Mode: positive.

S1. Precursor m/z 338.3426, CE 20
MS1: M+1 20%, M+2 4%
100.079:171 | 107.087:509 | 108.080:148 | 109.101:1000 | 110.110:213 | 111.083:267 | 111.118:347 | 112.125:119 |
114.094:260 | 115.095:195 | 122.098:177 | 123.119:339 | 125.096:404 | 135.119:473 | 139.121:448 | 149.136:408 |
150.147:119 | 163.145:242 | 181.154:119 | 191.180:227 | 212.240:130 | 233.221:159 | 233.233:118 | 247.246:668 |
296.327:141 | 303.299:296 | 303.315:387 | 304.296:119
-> Tentative composition C22H44NO+. Much of the strong signal is not assigned to this ion. tR 3.3 min.

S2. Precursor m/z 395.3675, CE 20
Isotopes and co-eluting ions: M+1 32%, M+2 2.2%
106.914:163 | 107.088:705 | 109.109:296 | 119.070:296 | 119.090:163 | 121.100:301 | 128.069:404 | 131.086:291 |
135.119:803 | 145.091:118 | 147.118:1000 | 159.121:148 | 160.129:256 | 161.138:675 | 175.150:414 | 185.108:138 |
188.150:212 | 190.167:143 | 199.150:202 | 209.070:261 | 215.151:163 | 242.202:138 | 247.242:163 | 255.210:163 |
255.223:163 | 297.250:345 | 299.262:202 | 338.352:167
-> Tentative composition C29H47+. This scan alone may not settle the call. Much of the strong signal is not assigned to this ion. tR 3.3 min.

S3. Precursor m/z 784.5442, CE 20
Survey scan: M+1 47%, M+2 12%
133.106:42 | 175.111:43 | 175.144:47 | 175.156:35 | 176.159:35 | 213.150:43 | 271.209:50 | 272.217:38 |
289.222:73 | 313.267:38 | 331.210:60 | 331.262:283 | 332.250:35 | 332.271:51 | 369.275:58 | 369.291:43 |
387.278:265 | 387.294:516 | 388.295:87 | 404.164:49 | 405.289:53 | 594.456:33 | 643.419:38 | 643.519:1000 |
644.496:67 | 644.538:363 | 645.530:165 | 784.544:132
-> Peaks explained: 644.538 C37H75NO5P+, 331.262 C22H35O2+. Likely formula C43H78NO9P ([M+H]+, ion C43H79NO9P+). tR 3.2 min.

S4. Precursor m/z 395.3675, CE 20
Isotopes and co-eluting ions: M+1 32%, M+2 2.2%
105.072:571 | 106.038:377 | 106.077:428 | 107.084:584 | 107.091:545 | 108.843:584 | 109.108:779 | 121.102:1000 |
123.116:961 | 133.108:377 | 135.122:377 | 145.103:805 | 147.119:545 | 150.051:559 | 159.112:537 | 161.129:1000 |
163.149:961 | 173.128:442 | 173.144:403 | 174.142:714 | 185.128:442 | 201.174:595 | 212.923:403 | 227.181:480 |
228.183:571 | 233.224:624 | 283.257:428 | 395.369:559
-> Tentative composition C29H47+. Possibly formed in the source. Much of the strong signal is not assigned to this ion. tR 3.3 min.

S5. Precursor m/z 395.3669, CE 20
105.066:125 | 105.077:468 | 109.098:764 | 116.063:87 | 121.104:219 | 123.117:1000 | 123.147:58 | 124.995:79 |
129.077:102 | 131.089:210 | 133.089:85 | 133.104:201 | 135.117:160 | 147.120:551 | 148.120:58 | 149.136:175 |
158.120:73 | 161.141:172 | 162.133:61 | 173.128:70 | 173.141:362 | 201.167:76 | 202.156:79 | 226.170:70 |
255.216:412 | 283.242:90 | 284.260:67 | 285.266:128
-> Main product ions: 135.117 C10H15+, 123.117 C9H15+. Tentative composition C29H47+. Possibly formed in the source. Much of the strong signal is not assigned to this ion. tR 3.3 min.

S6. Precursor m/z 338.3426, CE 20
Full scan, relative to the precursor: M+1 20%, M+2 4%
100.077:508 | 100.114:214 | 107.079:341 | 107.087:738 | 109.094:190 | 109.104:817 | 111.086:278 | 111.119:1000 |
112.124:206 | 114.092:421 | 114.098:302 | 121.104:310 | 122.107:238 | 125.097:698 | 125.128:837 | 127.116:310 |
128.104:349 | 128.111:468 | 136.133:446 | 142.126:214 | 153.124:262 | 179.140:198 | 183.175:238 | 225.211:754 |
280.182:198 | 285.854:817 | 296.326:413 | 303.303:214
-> The ion is C22H44NO+. This scan alone may not settle the call. Much of the strong signal is not assigned to this ion. tR 3.3 min.

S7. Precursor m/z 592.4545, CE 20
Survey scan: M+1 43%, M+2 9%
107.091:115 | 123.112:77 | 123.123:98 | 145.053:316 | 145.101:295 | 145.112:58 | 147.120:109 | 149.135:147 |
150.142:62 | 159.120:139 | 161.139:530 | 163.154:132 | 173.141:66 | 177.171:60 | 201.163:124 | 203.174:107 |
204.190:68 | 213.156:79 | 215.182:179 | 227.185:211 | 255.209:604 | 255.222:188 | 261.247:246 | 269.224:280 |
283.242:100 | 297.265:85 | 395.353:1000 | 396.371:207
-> Tentative composition C35H62NO6+. This scan alone may not settle the call. tR 3.3 min.

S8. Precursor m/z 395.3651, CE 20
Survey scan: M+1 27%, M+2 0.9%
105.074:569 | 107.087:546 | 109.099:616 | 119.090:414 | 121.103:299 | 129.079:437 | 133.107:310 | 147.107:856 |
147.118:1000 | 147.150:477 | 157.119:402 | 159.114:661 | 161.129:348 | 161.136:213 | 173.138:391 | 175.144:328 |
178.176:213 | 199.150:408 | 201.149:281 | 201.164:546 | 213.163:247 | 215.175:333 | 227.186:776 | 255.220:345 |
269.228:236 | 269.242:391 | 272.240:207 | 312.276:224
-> Tentative composition C29H47+. Possibly formed in the source. Much of the strong signal is not assigned to this ion. tR 3.3 min.

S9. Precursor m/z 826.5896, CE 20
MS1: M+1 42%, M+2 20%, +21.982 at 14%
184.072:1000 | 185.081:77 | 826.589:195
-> Likely the lipid PC 38:4;O (C46H84NO9P, [M+H]+). tR 3.2 min.

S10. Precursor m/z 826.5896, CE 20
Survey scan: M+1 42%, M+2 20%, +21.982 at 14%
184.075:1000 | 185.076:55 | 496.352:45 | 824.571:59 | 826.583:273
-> Tentative composition C46H85NO9P+. tR 3.3 min.

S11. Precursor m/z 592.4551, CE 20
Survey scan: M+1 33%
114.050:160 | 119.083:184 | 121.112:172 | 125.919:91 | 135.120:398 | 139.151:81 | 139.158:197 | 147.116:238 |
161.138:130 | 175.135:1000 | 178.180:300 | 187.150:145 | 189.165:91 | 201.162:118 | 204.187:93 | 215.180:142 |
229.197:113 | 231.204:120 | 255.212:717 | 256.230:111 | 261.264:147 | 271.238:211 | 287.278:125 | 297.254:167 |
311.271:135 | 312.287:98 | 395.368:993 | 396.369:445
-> Tentative composition C35H62NO6+. tR 3.3 min.
Ranked candidates for C35H58O6 [M+NH4]+: Stigmasterol glucoside, CCC(C=CC(C)C1CCC2C3CC=C4CC(OC5OC(CO)C(O)C(O)C5O)CCC4(C)C3CCC12C)C(C)C 0.26; Clerosterol glucoside, C=C(C)C(CC)CCC(C)C1CCC2C3CC=C4CC(OC5OC(CO)C(O)C(O)C5O)CCC4(C)C3CCC12C 0.05; not listed 0.69

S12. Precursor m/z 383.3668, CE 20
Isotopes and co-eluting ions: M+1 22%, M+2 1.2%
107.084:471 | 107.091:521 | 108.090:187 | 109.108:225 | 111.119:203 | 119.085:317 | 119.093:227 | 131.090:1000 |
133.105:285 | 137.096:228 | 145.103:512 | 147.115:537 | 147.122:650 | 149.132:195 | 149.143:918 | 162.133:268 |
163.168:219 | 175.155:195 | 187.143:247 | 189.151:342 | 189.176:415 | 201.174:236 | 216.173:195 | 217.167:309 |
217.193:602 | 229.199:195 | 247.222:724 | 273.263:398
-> Tentative composition C28H47+. This scan alone may not settle the call. Much of the strong signal is not assigned to this ion. tR 3.3 min.

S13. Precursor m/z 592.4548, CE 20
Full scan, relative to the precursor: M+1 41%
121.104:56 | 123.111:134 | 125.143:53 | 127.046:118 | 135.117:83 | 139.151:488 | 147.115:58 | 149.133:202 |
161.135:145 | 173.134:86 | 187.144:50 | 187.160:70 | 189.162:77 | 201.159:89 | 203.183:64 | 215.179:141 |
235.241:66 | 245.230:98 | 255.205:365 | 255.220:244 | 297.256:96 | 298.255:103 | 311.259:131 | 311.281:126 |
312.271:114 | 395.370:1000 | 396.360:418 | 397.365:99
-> Main product ions: 396.360 C28H46N+, 395.370 C29H47+. Tentative composition C35H62NO6+. tR 3.3 min.

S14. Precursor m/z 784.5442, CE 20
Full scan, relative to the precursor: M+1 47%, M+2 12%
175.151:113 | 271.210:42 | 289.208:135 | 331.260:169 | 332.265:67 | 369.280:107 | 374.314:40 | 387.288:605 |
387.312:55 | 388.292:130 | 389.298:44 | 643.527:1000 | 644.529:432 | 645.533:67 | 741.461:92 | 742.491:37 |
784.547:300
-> Losses from the precursor: C2H8NO4P to 643.527. Tentative composition C43H79NO9P+. tR 3.2 min.

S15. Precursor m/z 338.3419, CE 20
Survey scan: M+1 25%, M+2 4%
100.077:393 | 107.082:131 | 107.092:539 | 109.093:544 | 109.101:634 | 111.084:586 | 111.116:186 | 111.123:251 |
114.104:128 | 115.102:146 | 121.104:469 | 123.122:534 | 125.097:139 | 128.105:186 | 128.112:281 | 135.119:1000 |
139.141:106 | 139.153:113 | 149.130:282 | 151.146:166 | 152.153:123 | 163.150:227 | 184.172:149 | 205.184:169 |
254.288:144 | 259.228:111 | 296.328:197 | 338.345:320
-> Tentative composition C22H44NO+. Much of the strong signal is not assigned to this ion. tR 3.3 min.

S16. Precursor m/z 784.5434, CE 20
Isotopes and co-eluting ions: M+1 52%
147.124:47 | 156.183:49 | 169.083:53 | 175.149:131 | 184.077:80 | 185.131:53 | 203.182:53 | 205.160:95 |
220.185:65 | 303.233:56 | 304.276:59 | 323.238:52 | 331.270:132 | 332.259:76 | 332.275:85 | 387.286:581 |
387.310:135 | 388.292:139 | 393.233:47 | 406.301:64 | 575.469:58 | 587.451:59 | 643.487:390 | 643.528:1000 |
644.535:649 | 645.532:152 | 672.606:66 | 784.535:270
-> Losses from the precursor: C2H8NO4P to 643.528. Tentative composition C43H79NO9P+. tR 3.3 min.

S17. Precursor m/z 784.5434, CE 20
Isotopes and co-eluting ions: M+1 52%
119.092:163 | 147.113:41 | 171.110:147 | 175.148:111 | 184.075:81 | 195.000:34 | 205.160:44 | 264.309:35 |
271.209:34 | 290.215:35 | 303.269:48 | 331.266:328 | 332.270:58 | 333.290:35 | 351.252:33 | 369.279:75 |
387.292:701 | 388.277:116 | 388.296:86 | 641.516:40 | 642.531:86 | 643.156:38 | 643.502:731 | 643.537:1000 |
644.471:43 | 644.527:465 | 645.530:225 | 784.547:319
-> Tentative composition C43H79NO9P+. This scan alone may not settle the call. tR 3.3 min.

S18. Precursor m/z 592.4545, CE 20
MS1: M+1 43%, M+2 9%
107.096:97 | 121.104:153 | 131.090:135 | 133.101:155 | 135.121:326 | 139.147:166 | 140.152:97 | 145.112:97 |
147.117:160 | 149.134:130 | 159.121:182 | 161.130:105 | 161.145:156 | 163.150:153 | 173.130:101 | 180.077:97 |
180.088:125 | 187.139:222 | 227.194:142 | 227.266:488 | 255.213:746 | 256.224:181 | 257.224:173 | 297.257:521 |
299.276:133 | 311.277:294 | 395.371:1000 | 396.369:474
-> Peaks explained: 395.371 C29H47+, 255.213 C19H27+. Tentatively Stigmasterol glucoside, CCC(C=CC(C)C1CCC2C3CC=C4CC(OC5OC(CO)C(O)C(O)C5O)CCC4(C)C3CCC12C)C(C)C or a related isomer (C35H58O6, [M+NH4]+). tR 3.3 min.
Ranked candidates for C35H58O6 [M+NH4]+: Stigmasterol glucoside, CCC(C=CC(C)C1CCC2C3CC=C4CC(OC5OC(CO)C(O)C(O)C5O)CCC4(C)C3CCC12C)C(C)C 0.35; Clerosterol glucoside, C=C(C)C(CC)CCC(C)C1CCC2C3CC=C4CC(OC5OC(CO)C(O)C(O)C5O)CCC4(C)C3CCC12C 0.08; alpha-Spinasterol glucoside, CCC(C=CC(C)C1CCC2C3=CCC4CC(OC5OC(CO)C(O)C(O)C5O)CCC4(C)C3CCC21C)C(C)C 0.06; CCC(C=CC(C)C1CCC2C3CCC4=CC(OC5OC(CO)C(O)C(O)C5O)CCC4(C)C3CCC12C)C(C)C 0.04; not listed 0.47

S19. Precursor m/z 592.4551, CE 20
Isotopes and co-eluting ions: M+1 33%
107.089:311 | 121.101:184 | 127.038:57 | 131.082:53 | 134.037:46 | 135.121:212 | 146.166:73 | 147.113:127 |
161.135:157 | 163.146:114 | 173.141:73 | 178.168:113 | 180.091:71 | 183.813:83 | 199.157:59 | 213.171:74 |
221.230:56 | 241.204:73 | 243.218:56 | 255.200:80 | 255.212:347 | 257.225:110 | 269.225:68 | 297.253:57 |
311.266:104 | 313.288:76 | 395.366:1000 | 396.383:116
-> Peaks explained: 396.383 C25H50NO2+, 395.366 C29H47+, 257.225 C19H29+, 255.212 C19H27+. Likely Stigmasterol glucoside, CCC(C=CC(C)C1CCC2C3CC=C4CC(OC5OC(CO)C(O)C(O)C5O)CCC4(C)C3CCC12C)C(C)C or a close isomer (C35H58O6, [M+NH4]+). Class: Steroids and steroid derivatives. tR 3.3 min.
Ranked candidates for C35H58O6 [M+NH4]+: Stigmasterol glucoside, CCC(C=CC(C)C1CCC2C3CC=C4CC(OC5OC(CO)C(O)C(O)C5O)CCC4(C)C3CCC12C)C(C)C 0.35; Clerosterol glucoside, C=C(C)C(CC)CCC(C)C1CCC2C3CC=C4CC(OC5OC(CO)C(O)C(O)C5O)CCC4(C)C3CCC12C 0.07; CCC(C=CC(C)C1CCC2C3CCC4=CC(OC5OC(CO)C(O)C(O)C5O)CCC4(C)C3CCC12C)C(C)C 0.06; C=C(CCC(CC)C(C)C)C1CCC2C3CC=C4CC(OC5OC(CO)C(O)C(O)C5O)CCC4(C)C3CCC12C 0.06; not listed 0.46

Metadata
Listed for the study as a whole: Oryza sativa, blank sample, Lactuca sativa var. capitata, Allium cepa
Instrument: Waters Xevo G2 Q-Tof
This injection: tissue: leaf, stem; growth med: soil (promix and vermiculite); organism: Stevia rebaudiana
Dataset: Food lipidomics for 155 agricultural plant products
